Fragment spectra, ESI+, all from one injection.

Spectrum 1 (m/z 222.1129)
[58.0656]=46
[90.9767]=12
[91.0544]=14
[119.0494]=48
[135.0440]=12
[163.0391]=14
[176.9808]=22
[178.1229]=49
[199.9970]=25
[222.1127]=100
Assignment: Ion formula probably C12H16NO3+. RT = 2.7 min.
Annotated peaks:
- 222.1127 precursor
- 178.1229 C11H16NO+ loss of CO2
- 163.0391 C9H7O3+ loss of C3H9N
- 135.0440 C8H7O2+ loss of C4H9NO
- 119.0494 C8H7O+
- 91.0544 C7H7+
- 58.0656 C3H8N+

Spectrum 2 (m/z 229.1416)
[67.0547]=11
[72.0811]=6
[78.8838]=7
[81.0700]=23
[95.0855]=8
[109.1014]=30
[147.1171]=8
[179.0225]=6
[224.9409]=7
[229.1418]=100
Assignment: Fragments with one fitting formula: 95.0855 C7H11+, 81.0700 C6H9+, 72.0811 C4H10N+. No confident formula. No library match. RT = 2.7 min

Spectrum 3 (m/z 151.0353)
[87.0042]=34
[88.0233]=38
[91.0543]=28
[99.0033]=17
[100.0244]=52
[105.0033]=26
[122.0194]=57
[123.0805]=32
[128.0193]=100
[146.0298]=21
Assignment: Reads as magnesium adduct ion (MgC5H7N2O2+). RT = 2.6 min

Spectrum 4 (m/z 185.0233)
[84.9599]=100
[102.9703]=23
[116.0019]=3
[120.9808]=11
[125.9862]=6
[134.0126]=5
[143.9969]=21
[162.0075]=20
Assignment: Reads as calcium adduct ion (CaC5H9N2O3+). RT = 2.8 min

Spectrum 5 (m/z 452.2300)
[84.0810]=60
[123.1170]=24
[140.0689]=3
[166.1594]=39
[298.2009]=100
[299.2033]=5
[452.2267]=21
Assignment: Formula candidates: C18H39NNaO8S+ (score 0.83, explains 85%). The first would be C18H39NO8S as [M+Na]+. Under C18H39NNaO8S+: fragment formulas: 298.2009 C16H28NO4+, 166.1594 C11H20N+, 123.1170 C9H15+, 84.0810 C5H10N+. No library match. RT = 2.6 min

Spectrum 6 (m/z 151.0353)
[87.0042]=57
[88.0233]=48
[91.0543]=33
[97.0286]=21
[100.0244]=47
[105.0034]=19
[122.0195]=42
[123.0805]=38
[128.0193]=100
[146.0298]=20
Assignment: Reads as magnesium adduct ion (MgC5H7N2O2+). RT = 2.9 min

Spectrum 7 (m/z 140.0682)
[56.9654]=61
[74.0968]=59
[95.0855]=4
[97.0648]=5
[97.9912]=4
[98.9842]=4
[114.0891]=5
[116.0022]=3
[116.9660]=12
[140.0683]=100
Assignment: Ion formula probably C5H11NNaO2+. The call may need more than this one scan. Much of the strong signal is not assigned to this ion. RT = 2.6 min

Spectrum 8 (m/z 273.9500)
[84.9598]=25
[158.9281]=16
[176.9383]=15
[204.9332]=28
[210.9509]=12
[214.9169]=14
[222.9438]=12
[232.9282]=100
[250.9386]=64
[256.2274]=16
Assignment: Reads as inorganic or metal-containing ion. RT = 2.7 min

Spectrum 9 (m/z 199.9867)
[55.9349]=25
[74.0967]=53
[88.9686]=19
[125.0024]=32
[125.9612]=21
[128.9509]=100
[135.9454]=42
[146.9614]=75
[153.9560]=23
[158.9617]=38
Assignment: Reads as inorganic or metal-containing ion. RT = 2.9 min

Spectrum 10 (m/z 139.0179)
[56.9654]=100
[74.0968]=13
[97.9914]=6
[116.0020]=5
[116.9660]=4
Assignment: Reads as inorganic or metal-containing ion. RT = 2.6 min

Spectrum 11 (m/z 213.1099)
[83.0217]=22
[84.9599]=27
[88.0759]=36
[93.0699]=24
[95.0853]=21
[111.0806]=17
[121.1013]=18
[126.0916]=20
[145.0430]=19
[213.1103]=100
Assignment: Ion formula probably C9H18NaO4+. The call may need more than this one scan. RT = 2.7 min

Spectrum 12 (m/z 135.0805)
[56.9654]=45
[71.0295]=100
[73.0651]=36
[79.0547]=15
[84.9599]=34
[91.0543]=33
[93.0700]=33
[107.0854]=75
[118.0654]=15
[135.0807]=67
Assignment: Ion formula C9H11O+; adduct and structure open. RT = 2.7 min

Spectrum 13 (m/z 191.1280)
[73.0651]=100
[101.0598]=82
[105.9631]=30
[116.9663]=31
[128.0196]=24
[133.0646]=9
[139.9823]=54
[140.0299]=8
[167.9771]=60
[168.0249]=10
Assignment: C9H19O4+; most likely C9H18O4 as [M+H]+. No structure assigned. Much of the strong signal is not assigned to this ion. RT = 2.8 min

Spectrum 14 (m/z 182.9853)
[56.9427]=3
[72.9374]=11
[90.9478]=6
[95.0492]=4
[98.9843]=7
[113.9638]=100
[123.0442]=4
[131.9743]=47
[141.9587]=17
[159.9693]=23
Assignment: Reads as inorganic or metal-containing ion. RT = 2.6 min

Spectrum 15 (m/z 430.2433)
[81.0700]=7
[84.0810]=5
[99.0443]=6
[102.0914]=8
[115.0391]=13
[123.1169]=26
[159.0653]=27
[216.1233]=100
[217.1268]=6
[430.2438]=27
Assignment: [M+H]+ of C21H35NO8, probably COC(=O)CCC(=O)OCCN1C(C)(C)CC(OC(=O)CCC(=O)OC)CC1(C)C. Class: Carboxylic acids and derivatives. RT = 2.6 min.
Annotated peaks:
- 430.2438 precursor
- 216.1233 C10H18NO4+
- 159.0653 C7H11O4+
- 123.1169 C9H15+
- 115.0391 C5H7O3+
- 102.0914 C5H12NO+
- 99.0443 C5H7O2+
- 84.0810 C5H10N+ tetrahydropyridinium (piperidine type)
- 81.0700 C6H9+
Possible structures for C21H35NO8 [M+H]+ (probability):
- COC(=O)CCC(=O)OCCN1C(C)(C)CC(OC(=O)CCC(=O)OC)CC1(C)C, p=0.78
- other, p=0.22

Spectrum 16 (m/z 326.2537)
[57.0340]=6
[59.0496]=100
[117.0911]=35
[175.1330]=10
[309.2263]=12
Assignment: [M+NH4]+ of C15H32O6, probably PPG (5), CC(O)COC(C)COC(C)COC(C)COC(C)CO. Class: Organooxygen compounds. RT = 2.8 min.
Annotated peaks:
- 309.2263 C15H33O6+ loss of NH3
- 175.1330 C9H19O3+
- 117.0911 C6H13O2+
- 59.0496 C3H7O+
- 57.0340 C3H5O+
Possible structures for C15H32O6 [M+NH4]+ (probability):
- PPG (5), CC(O)COC(C)COC(C)COC(C)COC(C)CO, p=0.71
- OCCCOCCCOCCCOCCCOCCCO, p=0.09
- CC(O)COCC(C)OC(C)COCC(C)OC(C)CO, p=0.03
- other, p=0.17

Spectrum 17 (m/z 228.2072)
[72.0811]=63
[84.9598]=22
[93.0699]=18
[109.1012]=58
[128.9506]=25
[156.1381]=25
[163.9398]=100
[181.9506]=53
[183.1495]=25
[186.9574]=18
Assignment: Ion formula probably C12H26N3O+. This scan alone may not settle the call. RT = 2.9 min.
Annotated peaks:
- 183.1495 C10H19N2O+ loss of C2H7N
- 156.1381 C9H18NO+ loss of C3H8N2
- 109.1012 C8H13+
- 93.0699 C7H9+
- 72.0811 C4H10N+

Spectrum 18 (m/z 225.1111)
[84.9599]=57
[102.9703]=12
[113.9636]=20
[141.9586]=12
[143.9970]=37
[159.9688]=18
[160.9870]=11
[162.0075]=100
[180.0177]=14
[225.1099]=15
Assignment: Ion formula probably C12H17O4+. Another ion of the same compound would help confirm this. Much of the strong signal is not assigned to this ion. RT = 2.9 min

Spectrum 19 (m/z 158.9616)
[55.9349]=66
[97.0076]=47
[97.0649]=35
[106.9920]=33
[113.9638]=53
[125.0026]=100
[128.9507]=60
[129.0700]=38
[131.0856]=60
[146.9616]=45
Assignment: Reads as iron adduct ion (FeC3H5NO3+). RT = 2.9 min

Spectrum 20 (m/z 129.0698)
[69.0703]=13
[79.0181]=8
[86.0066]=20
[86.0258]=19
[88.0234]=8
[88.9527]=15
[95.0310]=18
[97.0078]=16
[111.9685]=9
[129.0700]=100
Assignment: Ion formula probably C10H9+. RT = 2.6 min

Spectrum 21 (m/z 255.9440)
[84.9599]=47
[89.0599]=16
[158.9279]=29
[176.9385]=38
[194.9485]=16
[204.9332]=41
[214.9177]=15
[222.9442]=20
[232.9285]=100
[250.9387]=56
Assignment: Reads as inorganic or metal-containing ion. RT = 2.8 min

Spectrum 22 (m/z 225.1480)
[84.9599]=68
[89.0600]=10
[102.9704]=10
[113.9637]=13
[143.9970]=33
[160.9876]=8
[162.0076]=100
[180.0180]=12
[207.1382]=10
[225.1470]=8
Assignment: Ion formula probably C13H21O3+. This scan alone may not settle the call. Much of the strong signal is not assigned to this ion. RT = 2.7 min

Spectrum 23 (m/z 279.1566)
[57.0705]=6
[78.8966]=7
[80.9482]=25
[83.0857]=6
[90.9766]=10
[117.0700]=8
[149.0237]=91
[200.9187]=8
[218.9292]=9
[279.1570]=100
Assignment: Ion formula probably C14H24NaO4+. Another ion of the same compound would help confirm this. RT = 2.8 min

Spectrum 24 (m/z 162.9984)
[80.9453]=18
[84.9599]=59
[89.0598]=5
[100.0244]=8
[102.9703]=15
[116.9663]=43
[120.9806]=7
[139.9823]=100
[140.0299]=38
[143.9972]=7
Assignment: Reads as inorganic or metal-containing ion. RT = 2.8 min

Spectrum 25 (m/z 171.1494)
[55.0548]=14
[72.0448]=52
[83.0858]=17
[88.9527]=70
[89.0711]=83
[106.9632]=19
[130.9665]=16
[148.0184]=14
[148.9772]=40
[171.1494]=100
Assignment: Ion formula C9H19N2O+; adduct and structure open. RT = 2.9 min

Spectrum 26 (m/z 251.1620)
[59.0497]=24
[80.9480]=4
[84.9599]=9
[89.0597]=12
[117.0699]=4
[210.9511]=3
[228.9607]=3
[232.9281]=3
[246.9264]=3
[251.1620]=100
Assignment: Fragments with one fitting formula: 89.0597 C4H9O2+, 59.0497 C3H7O+. No confident formula. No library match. RT = 2.9 min

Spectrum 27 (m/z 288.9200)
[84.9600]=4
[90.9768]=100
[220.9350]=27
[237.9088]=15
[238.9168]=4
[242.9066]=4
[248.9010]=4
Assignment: Reads as inorganic or metal-containing ion. RT = 2.8 min

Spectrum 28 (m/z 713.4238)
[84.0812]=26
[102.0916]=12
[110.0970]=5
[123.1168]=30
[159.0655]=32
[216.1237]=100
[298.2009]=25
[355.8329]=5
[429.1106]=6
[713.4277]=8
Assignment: Ion formula probably C36H61N2O12+. RT = 2.7 min.
Annotated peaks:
- 713.4277 precursor
- 298.2009 C16H28NO4+
- 216.1237 C10H18NO4+
- 159.0655 C7H11O4+
- 123.1168 C9H15+
- 110.0970 C7H12N+
- 102.0916 C5H12NO+
- 84.0812 C5H10N+

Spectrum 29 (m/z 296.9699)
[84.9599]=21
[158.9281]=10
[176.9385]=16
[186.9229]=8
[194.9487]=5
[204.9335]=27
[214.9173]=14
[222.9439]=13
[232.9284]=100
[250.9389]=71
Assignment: Reads as inorganic or metal-containing ion. RT = 2.7 min

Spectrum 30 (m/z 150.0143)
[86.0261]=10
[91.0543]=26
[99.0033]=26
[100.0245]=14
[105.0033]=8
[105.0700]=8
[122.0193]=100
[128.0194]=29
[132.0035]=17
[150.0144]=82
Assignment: Losses from the precursor: H2O to 132.0035, CO to 122.0193. No confident formula. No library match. RT = 2.6 min

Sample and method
Source: Homo sapiens
Acquired on: Q Exactive
Study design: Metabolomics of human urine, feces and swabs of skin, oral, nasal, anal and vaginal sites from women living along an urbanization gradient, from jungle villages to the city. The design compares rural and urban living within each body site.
Method: C18 positive ESI, Q Exactive
Material: standard mix of compounds
Run type: standard
Study: Amerindians UrbanizationGradient
Accession: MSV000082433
